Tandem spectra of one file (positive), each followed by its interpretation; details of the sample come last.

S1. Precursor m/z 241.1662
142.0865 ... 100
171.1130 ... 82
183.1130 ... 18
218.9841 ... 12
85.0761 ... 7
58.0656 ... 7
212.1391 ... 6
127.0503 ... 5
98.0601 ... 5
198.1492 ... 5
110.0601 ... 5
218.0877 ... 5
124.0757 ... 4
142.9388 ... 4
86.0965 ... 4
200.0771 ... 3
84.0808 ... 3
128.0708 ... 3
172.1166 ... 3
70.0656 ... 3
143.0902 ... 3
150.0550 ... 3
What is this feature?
Tentative formulas, best first: C11H21N4O2+, score 0.17. Small ions: 85.0761 C4H9N2+, 58.0656 C3H8N+. RT = 26 s

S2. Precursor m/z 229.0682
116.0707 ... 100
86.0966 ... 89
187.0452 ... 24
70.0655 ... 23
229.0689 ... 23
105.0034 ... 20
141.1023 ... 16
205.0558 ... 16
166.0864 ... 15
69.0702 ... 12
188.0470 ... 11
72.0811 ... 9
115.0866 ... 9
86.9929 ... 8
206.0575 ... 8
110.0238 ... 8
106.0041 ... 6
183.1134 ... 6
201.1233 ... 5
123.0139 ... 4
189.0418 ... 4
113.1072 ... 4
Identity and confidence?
Small ions: 110.0238 C5H4NO2+, 70.0655 C4H8N+, 69.0702 C5H9+. Possible markers: 70.0655 (proline immonium). RT = 33 s

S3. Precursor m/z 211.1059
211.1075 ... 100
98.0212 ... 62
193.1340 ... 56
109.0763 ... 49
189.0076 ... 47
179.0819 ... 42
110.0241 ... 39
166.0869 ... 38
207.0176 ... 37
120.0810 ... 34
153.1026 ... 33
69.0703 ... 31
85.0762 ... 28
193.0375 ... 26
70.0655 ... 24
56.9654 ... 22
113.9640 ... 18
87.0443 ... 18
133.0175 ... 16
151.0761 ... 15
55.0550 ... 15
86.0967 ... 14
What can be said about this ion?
Small ions: 87.0443 C4H7O2+, 86.0967 C5H12N+, 85.0762 C4H9N2+, 70.0655 C4H8N+, 69.0703 C5H9+, 55.0550 C4H7+. Possible markers: 86.0967 (leucine or isoleucine immonium), 70.0655 (proline immonium). RT = 35 s

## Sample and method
Source given for the study: environmental samples
Mass spectrometer: Q Exactive
Preparation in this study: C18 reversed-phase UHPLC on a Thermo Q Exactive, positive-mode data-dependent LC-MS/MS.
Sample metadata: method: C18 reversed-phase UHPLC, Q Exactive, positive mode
Project: EMP 500 Metabolomics
Repository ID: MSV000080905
